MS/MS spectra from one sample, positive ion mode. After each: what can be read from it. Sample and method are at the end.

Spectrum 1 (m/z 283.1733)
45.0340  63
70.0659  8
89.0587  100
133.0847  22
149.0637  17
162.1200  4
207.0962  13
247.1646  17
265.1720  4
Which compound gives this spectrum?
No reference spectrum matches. Formula candidates: C12H27O7+ (score 0.57, explains 48%). The first would be C12H26O7 as [M+H]+. Under C12H27O7+: fragment formulas: 133.0847 C6H13O3+, 89.0587 C4H9O2+, 45.0340 C2H5O+.

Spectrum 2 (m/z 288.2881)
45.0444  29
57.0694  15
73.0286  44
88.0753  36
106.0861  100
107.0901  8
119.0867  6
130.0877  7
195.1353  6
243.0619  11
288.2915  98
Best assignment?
Tentative composition C17H38NO2+. Estimated probability 0.90.
Candidates for C17H34O2 [M+NH4]+, with the chance of each: Methyl hexadecanoate, CCCCCCCCCCCCCCCC(=O)OC: 30%; FA 17:0, CCCCCCCCCCCCCCCCC(=O)O: 5%; something else: 65%
Fragment ions: m/z 57.0694 C4H9+; m/z 73.0286 C3H5O2+; m/z 88.0753 C4H10NO+; m/z 106.0861 C4H12NO2+; m/z 288.2915 precursor

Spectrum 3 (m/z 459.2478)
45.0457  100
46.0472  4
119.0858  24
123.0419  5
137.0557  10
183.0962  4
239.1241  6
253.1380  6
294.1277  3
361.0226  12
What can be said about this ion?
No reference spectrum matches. Formula candidates: C25H35N2O6+ (score 0.16, explains 77%). Small ions: 119.0858 C9H11+.

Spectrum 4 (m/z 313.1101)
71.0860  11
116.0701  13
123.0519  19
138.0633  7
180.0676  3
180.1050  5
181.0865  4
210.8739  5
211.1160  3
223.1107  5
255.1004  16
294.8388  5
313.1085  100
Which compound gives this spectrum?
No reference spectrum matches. Formula: undetermined. Small ions: 116.0701 C5H10NO2+, 71.0860 C5H11+.

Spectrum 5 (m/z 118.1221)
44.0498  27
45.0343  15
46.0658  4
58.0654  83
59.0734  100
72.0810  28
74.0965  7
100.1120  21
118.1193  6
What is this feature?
Likely N,N-Diethylethanolamine, CCN(CC)CCO (C6H15NO, [M+H]+). Likely class: Organonitrogen compounds. Estimated probability 0.80.
Candidates for C6H15NO [M+H]+, with the chance of each: N,N-Diethylethanolamine, CCN(CC)CCO: 80%; something else: 20%
Fragment ions: m/z 44.0498 C2H6N+; m/z 45.0343 C2H5O+; m/z 58.0654 C3H8N+; m/z 72.0810 C4H10N+; m/z 74.0965 C4H12N+; m/z 100.1120 C6H14N+

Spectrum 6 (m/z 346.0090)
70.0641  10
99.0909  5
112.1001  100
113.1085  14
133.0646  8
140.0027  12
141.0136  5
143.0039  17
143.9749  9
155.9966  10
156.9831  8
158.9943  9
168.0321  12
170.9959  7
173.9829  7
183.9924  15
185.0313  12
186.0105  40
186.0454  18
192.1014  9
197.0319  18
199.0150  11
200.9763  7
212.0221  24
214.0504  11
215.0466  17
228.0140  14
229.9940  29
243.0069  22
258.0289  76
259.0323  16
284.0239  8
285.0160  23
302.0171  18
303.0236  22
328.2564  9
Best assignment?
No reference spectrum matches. Formula: undetermined. Small ions: 113.1085 C6H13N2+, 99.0909 C5H11N2+, 70.0641 C4H8N+.

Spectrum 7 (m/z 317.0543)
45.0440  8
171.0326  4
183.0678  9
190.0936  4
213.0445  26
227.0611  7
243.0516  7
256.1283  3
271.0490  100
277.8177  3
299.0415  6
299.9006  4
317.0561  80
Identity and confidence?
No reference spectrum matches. Formula candidates: C10H13N4O6S+ (score 0.54, explains 78%); C12H14ClN2O6+ (score 0.10, explains 77%). The first would be C10H12N4O6S as [M+H]+. Under C10H13N4O6S+: main product ions: 299.0415 C10H11N4O5S+, 271.0490 C9H11N4O4S+, 227.0611 C8H11N4O2S+. Precursor loses CH2O2 to 271.0490.

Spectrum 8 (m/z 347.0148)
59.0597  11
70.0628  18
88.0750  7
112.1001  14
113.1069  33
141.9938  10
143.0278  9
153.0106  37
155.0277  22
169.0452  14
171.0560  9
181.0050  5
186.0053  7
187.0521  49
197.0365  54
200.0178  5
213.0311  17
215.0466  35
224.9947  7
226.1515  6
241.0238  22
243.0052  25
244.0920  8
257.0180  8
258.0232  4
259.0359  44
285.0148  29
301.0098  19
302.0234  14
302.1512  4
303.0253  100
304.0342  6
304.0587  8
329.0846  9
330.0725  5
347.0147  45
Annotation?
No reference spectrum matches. Formula: undetermined. Precursor loses CO2 to 303.0253, CH2O2 to 301.0098. Small ions: 113.1069 C6H13N2+, 88.0750 C4H10NO+, 59.0597 C2H7N2+.

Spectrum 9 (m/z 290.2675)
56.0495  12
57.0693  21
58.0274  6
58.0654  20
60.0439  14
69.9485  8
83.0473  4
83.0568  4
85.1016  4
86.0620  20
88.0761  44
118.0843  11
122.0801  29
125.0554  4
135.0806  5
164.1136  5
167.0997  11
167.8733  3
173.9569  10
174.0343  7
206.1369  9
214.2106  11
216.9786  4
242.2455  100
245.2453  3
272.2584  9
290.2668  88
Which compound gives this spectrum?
C16H36NO3+; most likely C16H35NO3 as [M+H]+. No structure assigned. Estimated probability 0.80.
Fragment ions: m/z 56.0495 C3H6N+; m/z 57.0693 C4H9+; m/z 58.0274 C2H4NO+; m/z 58.0654 C3H8N+; m/z 60.0439 C2H6NO+; m/z 85.1016 C6H13+; m/z 88.0761 C4H10NO+; m/z 122.0801 C4H12NO3+; m/z 242.2455 C15H32NO+; m/z 272.2584 C16H34NO2+; m/z 290.2668 precursor

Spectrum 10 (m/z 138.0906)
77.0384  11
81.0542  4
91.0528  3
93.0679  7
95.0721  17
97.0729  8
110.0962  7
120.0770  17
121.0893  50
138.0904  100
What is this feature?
C8H12NO+; most likely C8H11NO as [M+H]+. No structure assigned. Estimated probability 0.72.
Candidates, with the chance of each: 2,4,6-Trimethylpyridine 1-oxide, Cc1cc(C)[n+]([O-])c(C)c1 as [M+H]+: 25%; 1-hydroxy-2,4,5-trimethylpyridin-1-ium, Cc1cc(C)[n+](O)cc1C as [M]+: 13%; 1-hydroxy-2,3,6-trimethylpyridin-1-ium, Cc1ccc(C)[n+](O)c1C as [M]+: 9%; 1-hydroxy-2,3,4-trimethylpyridin-1-ium, Cc1cc[n+](O)c(C)c1C as [M]+: 7%; 2,3,5-trimethyl-1-oxidopyridin-1-ium, Cc1cc(C)c(C)[n+]([O-])c1 as [M+H]+: 4%; something else: 42%
Fragment ions: m/z 77.0384 C6H5+; m/z 91.0528 C7H7+; m/z 110.0962 C7H12N+; m/z 138.0904 precursor

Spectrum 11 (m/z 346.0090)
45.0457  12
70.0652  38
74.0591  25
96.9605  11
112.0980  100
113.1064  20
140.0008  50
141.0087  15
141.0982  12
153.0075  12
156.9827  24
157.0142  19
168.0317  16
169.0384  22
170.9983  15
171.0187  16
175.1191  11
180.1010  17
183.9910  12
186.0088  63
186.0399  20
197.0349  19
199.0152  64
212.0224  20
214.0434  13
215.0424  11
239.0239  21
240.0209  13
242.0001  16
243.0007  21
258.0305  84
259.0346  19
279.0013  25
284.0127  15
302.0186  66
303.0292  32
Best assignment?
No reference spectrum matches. Formula: undetermined. Precursor loses CO2 to 302.0186. Small ions: 113.1064 C6H13N2+, 74.0591 C3H8NO+, 70.0652 C4H8N+.

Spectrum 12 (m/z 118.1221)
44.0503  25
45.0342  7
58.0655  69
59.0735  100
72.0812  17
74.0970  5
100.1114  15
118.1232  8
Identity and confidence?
Likely N,N-Diethylethanolamine, CCN(CC)CCO (C6H15NO, [M+H]+). Likely class: Organonitrogen compounds. Estimated probability 0.80.
Candidates for C6H15NO [M+H]+, with the chance of each: N,N-Diethylethanolamine, CCN(CC)CCO: 80%; something else: 20%
Fragment ions: m/z 44.0503 C2H6N+; m/z 45.0342 C2H5O+; m/z 58.0655 C3H8N+; m/z 72.0812 C4H10N+; m/z 74.0970 C4H12N+; m/z 100.1114 C6H14N+; m/z 118.1232 precursor

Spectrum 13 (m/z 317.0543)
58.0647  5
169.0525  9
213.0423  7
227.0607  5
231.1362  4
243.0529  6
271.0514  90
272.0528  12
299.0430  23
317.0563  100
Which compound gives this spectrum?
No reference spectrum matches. Formula: undetermined. Precursor loses H2O to 299.0430, CH2O2 to 271.0514. Small ions: 58.0647 C3H8N+.

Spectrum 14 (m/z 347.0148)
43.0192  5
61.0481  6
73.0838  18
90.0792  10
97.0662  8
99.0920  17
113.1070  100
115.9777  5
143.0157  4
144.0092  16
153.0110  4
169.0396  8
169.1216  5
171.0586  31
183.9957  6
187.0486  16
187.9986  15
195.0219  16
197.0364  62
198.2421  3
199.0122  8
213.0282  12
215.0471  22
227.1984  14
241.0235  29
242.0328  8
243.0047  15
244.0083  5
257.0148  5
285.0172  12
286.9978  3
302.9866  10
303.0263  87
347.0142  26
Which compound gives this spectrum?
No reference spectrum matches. Formula: undetermined. Precursor loses CO2 to 303.0263. Small ions: 113.1070 C6H13N2+, 99.0920 C5H11N2+, 97.0662 C6H9O+, 43.0192 C2H3O+.

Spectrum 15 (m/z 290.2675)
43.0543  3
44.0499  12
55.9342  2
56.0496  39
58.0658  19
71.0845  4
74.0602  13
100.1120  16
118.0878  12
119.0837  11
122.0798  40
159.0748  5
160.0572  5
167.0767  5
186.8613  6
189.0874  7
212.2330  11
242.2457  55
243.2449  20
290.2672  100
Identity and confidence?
C16H36NO3+; most likely C16H35NO3 as [M+H]+. No structure assigned. Likely class: Organonitrogen compounds. Estimated probability 0.83.
Candidates for C16H35NO3 [M+H]+, with the chance of each: N,N-bis(2-hydroxyethyl)dodecan-1-amine oxide, CCCCCCCCCCCC[N+]([O-])(CCO)CCO: 49%; something else: 51%
Fragment ions: m/z 43.0543 C3H7+; m/z 44.0499 C2H6N+; m/z 56.0496 C3H6N+; m/z 58.0658 C3H8N+; m/z 71.0845 C5H11+; m/z 74.0602 C3H8NO+; m/z 100.1120 C6H14N+; m/z 118.0878 C5H12NO2+; m/z 122.0798 C4H12NO3+; m/z 242.2457 C15H32NO+; m/z 290.2672 precursor

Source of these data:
Source: Homo sapiens
Mass spectrometer: 6545 Q-TOF LC/MS
Title: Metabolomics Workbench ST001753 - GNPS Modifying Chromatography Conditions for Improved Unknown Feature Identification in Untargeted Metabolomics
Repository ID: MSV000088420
